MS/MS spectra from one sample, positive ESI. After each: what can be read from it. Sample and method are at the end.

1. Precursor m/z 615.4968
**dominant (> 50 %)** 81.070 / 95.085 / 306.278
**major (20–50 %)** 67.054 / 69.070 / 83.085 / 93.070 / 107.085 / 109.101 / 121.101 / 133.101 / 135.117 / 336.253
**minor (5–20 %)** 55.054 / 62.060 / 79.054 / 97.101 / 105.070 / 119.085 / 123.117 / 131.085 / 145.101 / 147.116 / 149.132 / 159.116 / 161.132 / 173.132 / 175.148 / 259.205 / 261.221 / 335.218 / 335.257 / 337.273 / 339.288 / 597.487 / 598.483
Ion formula C39H67O5+; adduct and structure open. This scan alone may not settle the call. It comes off at 9.4 min.
Peak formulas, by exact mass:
- m/z 597.487 C39H65O4+
- m/z 339.288 C21H39O3+
- m/z 337.273 C21H37O3+
- m/z 335.257 C21H35O3+
- m/z 261.221 C18H29O+
- m/z 259.205 C18H27O+
- m/z 175.148 C13H19+
- m/z 173.132 C13H17+
- m/z 161.132 C12H17+
- m/z 159.116 C12H15+
- m/z 149.132 C11H17+
- m/z 147.116 C11H15+
- m/z 145.101 C11H13+
- m/z 135.117 C10H15+
- m/z 133.101 C10H13+
- m/z 131.085 C10H11+
- m/z 123.117 C9H15+
- m/z 119.085 C9H11+
- m/z 109.101 C8H13+
- m/z 107.085 C8H11+
- m/z 105.070 C8H9+
- m/z 97.101 C7H13+
- m/z 95.085 C7H11+
- m/z 93.070 C7H9+
- m/z 83.085 C6H11+
- m/z 81.070 C6H9+
- m/z 79.054 C6H7+
- m/z 69.070 C5H9+
- m/z 67.054 C5H7+
- m/z 55.054 C4H7+

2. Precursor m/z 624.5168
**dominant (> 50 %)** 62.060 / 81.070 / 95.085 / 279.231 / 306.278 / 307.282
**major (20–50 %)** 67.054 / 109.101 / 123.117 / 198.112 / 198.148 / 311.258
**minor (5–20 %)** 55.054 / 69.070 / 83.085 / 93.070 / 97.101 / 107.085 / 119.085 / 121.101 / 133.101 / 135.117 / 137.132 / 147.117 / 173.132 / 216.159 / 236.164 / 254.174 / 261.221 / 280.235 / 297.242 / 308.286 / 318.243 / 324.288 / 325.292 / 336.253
Low-mass fragments fit 173.132 C13H17+, 147.117 C11H15+, 137.132 C10H17+, 135.117 C10H15+, 133.101 C10H13+, 123.117 C9H15+, 119.085 C9H11+, 109.101 C8H13+, 107.085 C8H11+, 97.101 C7H13+, 95.085 C7H11+, 93.070 C7H9+, 83.085 C6H11+, 81.070 C6H9+, 69.070 C5H9+, 67.054 C5H7+, 62.060 C2H8NO+, 55.054 C4H7+. Formula: undetermined. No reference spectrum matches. It comes off at 9.4 min.

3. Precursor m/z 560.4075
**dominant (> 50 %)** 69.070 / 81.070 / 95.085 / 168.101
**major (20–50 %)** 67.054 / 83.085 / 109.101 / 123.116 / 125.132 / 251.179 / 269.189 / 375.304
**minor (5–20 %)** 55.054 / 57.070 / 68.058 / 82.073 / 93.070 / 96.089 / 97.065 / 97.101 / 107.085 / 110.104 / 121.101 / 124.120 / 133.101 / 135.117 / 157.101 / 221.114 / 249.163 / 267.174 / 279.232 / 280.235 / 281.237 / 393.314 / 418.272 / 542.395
Tentative formulas, best first: C30H59NO6P+ 0.56; C37H54NO3+ 0.43. The first would be C30H58NO6P as [M+H]+. Assuming C30H59NO6P+: main product ions: 542.395 C30H57NO5P+, 418.272 C21H41NO5P+, 393.314 C28H41O+, 279.232 C18H31O2+, 269.189 C19H25O+, 267.174 C19H23O+, 251.179 C19H23+, 249.163 C19H21+, 168.101 C9H14NO2+, 157.101 C12H13+, 135.117 C10H15+, 133.101 C10H13+, 125.132 C9H17+, 123.116 C9H15+, 109.101 C8H13+, 107.085 C8H11+, 97.101 C7H13+, 97.065 C6H9O+, 95.085 C7H11+, 93.070 C7H9+, 83.085 C6H11+, 81.070 C6H9+, 69.070 C5H9+, 67.054 C5H7+, 57.070 C4H9+, 55.054 C4H7+. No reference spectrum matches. It comes off at 9.3 min.

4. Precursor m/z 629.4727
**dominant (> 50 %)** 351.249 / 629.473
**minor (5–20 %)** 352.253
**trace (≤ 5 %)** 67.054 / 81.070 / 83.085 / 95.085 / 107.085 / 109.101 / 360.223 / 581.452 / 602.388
Best ion formula, uncertain: C37H66NaO6+. It comes off at 9.4 min.
Peak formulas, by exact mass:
- m/z 629.473 C37H66NaO6+ (precursor)
- m/z 351.249 C19H36NaO4+

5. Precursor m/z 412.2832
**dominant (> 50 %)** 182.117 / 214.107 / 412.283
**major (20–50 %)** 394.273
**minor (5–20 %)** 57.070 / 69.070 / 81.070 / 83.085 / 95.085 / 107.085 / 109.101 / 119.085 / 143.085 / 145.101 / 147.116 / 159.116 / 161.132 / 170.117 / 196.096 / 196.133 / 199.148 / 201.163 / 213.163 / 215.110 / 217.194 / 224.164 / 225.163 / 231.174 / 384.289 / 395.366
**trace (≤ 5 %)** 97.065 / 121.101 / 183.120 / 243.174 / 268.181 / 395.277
Ion formula C26H38NO3+; adduct and structure open. Likely class: Prenol lipids. It comes off at 9.3 min.
Peak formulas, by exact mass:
- m/z 412.283 C26H38NO3+ (precursor)
- m/z 394.273 C26H36NO2+
- m/z 384.289 C25H38NO2+
- m/z 243.174 C17H23O+
- m/z 231.174 C16H23O+
- m/z 225.163 C17H21+
- m/z 224.164 C13H22NO2+
- m/z 217.194 C16H25+
- m/z 213.163 C16H21+
- m/z 201.163 C15H21+
- m/z 199.148 C15H19+
- m/z 196.133 C11H18NO2+
- m/z 196.096 C10H14NO3+
- m/z 182.117 C10H16NO2+
- m/z 170.117 C9H16NO2+
- m/z 161.132 C12H17+
- m/z 159.116 C12H15+
- m/z 147.116 C11H15+
- m/z 145.101 C11H13+
- m/z 143.085 C11H11+
- m/z 119.085 C9H11+
- m/z 109.101 C8H13+
- m/z 107.085 C8H11+
- m/z 97.065 C6H9O+
- m/z 95.085 C7H11+
- m/z 83.085 C6H11+
- m/z 81.070 C6H9+
- m/z 69.070 C5H9+
- m/z 57.070 C4H9+

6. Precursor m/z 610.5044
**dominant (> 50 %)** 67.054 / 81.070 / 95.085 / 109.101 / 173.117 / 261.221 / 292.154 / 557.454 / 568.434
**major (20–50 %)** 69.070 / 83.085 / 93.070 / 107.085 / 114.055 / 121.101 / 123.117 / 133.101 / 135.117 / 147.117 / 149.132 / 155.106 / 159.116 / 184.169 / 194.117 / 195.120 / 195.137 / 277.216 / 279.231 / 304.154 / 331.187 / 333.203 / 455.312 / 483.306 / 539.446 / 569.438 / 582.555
Ion formula C36H68NO6+; adduct and structure open. This scan alone may not settle the call. It comes off at 9.4 min.
Peak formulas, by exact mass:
- m/z 557.454 C36H61O4+
- m/z 539.446 C36H59O3+
- m/z 292.154 C16H22NO4+
- m/z 279.231 C18H31O2+
- m/z 277.216 C18H29O2+
- m/z 261.221 C18H29O+
- m/z 195.137 C12H19O2+
- m/z 194.117 C11H16NO2+
- m/z 184.169 C11H22NO+
- m/z 173.117 C9H17O3+
- m/z 159.116 C12H15+
- m/z 155.106 C9H15O2+
- m/z 149.132 C11H17+
- m/z 147.117 C11H15+
- m/z 135.117 C10H15+
- m/z 133.101 C10H13+
- m/z 123.117 C9H15+
- m/z 109.101 C8H13+
- m/z 107.085 C8H11+
- m/z 95.085 C7H11+
- m/z 93.070 C7H9+
- m/z 83.085 C6H11+
- m/z 81.070 C6H9+
- m/z 69.070 C5H9+
- m/z 67.054 C5H7+

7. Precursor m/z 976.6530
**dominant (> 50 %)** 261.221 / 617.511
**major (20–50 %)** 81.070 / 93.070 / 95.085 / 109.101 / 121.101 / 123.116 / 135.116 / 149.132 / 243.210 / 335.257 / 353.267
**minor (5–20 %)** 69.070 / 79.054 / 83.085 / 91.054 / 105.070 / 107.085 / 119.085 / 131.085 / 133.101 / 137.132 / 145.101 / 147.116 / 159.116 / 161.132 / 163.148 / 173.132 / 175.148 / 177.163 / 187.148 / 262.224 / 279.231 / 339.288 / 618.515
Low-mass fragments fit 173.132 C13H17+, 163.148 C12H19+, 161.132 C12H17+, 159.116 C12H15+, 149.132 C11H17+, 147.116 C11H15+, 145.101 C11H13+, 137.132 C10H17+, 135.116 C10H15+, 133.101 C10H13+, 131.085 C10H11+, 123.116 C9H15+, 119.085 C9H11+, 109.101 C8H13+, 107.085 C8H11+, 105.070 C8H9+, 95.085 C7H11+, 93.070 C7H9+, 91.054 C7H7+, 83.085 C6H11+, 81.070 C6H9+, 79.054 C6H7+, 69.070 C5H9+. Formula: undetermined. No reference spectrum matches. It comes off at 9.4 min.

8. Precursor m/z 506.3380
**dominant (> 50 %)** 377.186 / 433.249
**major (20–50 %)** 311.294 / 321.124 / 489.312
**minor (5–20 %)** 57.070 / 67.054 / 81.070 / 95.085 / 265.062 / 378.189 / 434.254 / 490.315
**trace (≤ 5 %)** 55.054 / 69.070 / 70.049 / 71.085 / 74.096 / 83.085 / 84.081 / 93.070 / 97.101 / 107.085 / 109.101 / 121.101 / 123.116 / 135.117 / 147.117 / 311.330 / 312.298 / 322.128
Best ion formula, uncertain: C29H49NO4P+. It comes off at 9.4 min.
Peak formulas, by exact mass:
- m/z 489.312 C29H46O4P+
- m/z 433.249 C25H38O4P+
- m/z 377.186 C21H30O4P+
- m/z 321.124 C17H22O4P+
- m/z 265.062 C13H14O4P+
- m/z 95.085 C7H11+
- m/z 81.070 C6H9+
- m/z 67.054 C5H7+
- m/z 57.070 C4H9+

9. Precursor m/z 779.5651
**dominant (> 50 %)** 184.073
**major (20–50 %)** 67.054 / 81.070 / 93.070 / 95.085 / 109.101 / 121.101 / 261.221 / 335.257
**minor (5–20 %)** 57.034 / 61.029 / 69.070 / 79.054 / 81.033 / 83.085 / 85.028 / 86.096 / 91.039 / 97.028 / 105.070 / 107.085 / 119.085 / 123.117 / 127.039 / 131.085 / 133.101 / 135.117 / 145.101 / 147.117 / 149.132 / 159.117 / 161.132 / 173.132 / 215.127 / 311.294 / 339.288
Low-mass fragments fit 173.132 C13H17+, 161.132 C12H17+, 159.117 C12H15+, 149.132 C11H17+, 147.117 C11H15+, 145.101 C11H13+, 135.117 C10H15+, 133.101 C10H13+, 131.085 C10H11+, 127.039 C6H7O3+, 123.117 C9H15+, 119.085 C9H11+, 109.101 C8H13+, 107.085 C8H11+, 105.070 C8H9+, 97.028 C5H5O2+, 95.085 C7H11+, 93.070 C7H9+, 91.039 C3H7O3+, 86.096 C5H12N+, 85.028 C4H5O2+, 83.085 C6H11+, 81.070 C6H9+, 81.033 C5H5O+, 79.054 C6H7+, 69.070 C5H9+, 67.054 C5H7+, 61.029 C2H5O2+, 57.034 C3H5O+. Formula: undetermined. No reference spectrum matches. It comes off at 9.4 min.

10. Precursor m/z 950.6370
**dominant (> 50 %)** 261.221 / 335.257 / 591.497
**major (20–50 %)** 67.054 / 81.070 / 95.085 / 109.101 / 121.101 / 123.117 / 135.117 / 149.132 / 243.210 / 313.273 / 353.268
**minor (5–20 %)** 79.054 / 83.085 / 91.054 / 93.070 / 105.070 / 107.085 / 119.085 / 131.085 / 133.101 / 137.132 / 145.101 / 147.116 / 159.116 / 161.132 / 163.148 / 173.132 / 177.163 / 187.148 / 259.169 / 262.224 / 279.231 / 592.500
Low-mass fragments fit 173.132 C13H17+, 163.148 C12H19+, 161.132 C12H17+, 159.116 C12H15+, 149.132 C11H17+, 147.116 C11H15+, 145.101 C11H13+, 137.132 C10H17+, 135.117 C10H15+, 133.101 C10H13+, 131.085 C10H11+, 123.117 C9H15+, 119.085 C9H11+, 109.101 C8H13+, 107.085 C8H11+, 105.070 C8H9+, 95.085 C7H11+, 93.070 C7H9+, 91.054 C7H7+, 83.085 C6H11+, 81.070 C6H9+, 79.054 C6H7+, 67.054 C5H7+. Formula: undetermined. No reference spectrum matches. It comes off at 9.3 min.

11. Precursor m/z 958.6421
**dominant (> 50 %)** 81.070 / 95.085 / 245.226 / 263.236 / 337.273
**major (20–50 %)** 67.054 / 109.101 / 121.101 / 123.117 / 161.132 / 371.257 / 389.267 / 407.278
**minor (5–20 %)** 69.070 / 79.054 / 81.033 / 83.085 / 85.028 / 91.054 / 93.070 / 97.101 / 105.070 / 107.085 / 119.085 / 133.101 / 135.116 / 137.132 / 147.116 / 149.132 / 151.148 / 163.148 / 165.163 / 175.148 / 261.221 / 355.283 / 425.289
Low-mass fragments fit 165.163 C12H21+, 163.148 C12H19+, 161.132 C12H17+, 151.148 C11H19+, 149.132 C11H17+, 147.116 C11H15+, 137.132 C10H17+, 135.116 C10H15+, 133.101 C10H13+, 123.117 C9H15+, 119.085 C9H11+, 109.101 C8H13+, 107.085 C8H11+, 105.070 C8H9+, 97.101 C7H13+, 95.085 C7H11+, 93.070 C7H9+, 91.054 C7H7+, 85.028 C4H5O2+, 83.085 C6H11+, 81.070 C6H9+, 81.033 C5H5O+, 79.054 C6H7+, 69.070 C5H9+, 67.054 C5H7+. Formula: undetermined. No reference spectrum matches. It comes off at 9.4 min.

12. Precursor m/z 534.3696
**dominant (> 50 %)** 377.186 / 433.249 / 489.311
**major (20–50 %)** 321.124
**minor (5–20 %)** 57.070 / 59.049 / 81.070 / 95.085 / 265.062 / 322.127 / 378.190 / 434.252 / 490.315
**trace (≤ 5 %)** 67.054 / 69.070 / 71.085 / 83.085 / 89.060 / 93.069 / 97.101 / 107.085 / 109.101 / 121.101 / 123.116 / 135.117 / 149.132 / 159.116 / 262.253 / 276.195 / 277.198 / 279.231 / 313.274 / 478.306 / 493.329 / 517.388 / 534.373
Precursor loses C2H7N to 489.311. Tentative formulas, best first: C31H53NO4P+ 0.75. The first would be C31H52NO4P as [M+H]+. Assuming C31H53NO4P+: main product ions: 489.311 C29H46O4P+, 433.249 C25H38O4P+, 377.186 C21H30O4P+, 321.124 C17H22O4P+, 265.062 C13H14O4P+, 262.253 C18H32N+, 95.085 C7H11+, 81.070 C6H9+, 59.049 C3H7O+, 57.070 C4H9+. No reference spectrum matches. It comes off at 9.4 min.

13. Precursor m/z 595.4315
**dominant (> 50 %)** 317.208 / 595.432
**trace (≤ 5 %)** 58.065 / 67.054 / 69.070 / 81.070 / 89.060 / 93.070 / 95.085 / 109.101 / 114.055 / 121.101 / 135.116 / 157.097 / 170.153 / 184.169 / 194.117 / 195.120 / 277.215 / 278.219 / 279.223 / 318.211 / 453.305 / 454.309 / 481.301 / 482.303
C36H60NaO5+; most likely C36H60O5 as [M+Na]+. No structure assigned. It comes off at 9.4 min.
Peak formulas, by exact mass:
- m/z 595.432 C36H60NaO5+ (precursor)
- m/z 317.208 C18H30NaO3+

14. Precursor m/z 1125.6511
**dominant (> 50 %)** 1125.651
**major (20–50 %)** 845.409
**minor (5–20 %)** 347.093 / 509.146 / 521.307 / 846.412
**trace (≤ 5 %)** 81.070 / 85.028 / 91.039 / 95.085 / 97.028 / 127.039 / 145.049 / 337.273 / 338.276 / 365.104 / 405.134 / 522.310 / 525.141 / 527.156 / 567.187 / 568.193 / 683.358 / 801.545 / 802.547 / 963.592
Low-mass fragments fit 97.028 C5H5O2+, 85.028 C4H5O2+. Formula: undetermined. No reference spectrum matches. It comes off at 9.3 min.

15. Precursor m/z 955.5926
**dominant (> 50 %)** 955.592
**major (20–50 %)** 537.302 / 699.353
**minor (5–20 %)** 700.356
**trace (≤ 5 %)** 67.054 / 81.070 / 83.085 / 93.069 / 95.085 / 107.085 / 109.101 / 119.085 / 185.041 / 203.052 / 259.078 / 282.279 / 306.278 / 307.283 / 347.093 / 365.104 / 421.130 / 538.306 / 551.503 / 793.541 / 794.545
Best ion formula, uncertain: C49H88NaO16+. It comes off at 9.4 min.
Peak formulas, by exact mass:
- m/z 955.592 C49H88NaO16+ (precursor)
- m/z 793.541 C43H78NaO11+
- m/z 699.353 C33H56NaO14+
- m/z 537.302 C27H46NaO9+
- m/z 421.130 C15H26NaO12+
- m/z 365.104 C12H22NaO11+
- m/z 347.093 C12H20NaO10+
- m/z 259.078 C9H16NaO7+

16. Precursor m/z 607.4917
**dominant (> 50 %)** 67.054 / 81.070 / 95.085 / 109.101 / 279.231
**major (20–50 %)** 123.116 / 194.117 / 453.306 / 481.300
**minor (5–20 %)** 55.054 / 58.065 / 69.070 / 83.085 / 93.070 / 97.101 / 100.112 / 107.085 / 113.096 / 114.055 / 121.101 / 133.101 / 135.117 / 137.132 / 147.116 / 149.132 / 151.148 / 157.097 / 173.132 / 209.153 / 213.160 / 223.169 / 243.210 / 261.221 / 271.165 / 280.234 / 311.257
Best ion formula, uncertain: C37H67O6+. It comes off at 9.4 min.
Peak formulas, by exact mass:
- m/z 311.257 C19H35O3+
- m/z 279.231 C18H31O2+
- m/z 261.221 C18H29O+
- m/z 243.210 C18H27+
- m/z 223.169 C14H23O2+
- m/z 209.153 C13H21O2+
- m/z 173.132 C13H17+
- m/z 151.148 C11H19+
- m/z 149.132 C11H17+
- m/z 147.116 C11H15+
- m/z 137.132 C10H17+
- m/z 135.117 C10H15+
- m/z 133.101 C10H13+
- m/z 123.116 C9H15+
- m/z 113.096 C7H13O+
- m/z 109.101 C8H13+
- m/z 107.085 C8H11+
- m/z 97.101 C7H13+
- m/z 95.085 C7H11+
- m/z 93.070 C7H9+
- m/z 83.085 C6H11+
- m/z 81.070 C6H9+
- m/z 69.070 C5H9+
- m/z 67.054 C5H7+
- m/z 55.054 C4H7+

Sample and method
Organism: Alternaria
Acquired on: Q Exactive
Study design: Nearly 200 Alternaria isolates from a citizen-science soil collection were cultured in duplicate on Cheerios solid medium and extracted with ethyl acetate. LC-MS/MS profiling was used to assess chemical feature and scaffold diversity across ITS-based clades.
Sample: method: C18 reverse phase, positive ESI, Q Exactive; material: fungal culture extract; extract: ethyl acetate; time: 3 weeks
Study: Chemical and Genetic Fungal Diversity
Tags: LCMS, ALTERNARIA
MassIVE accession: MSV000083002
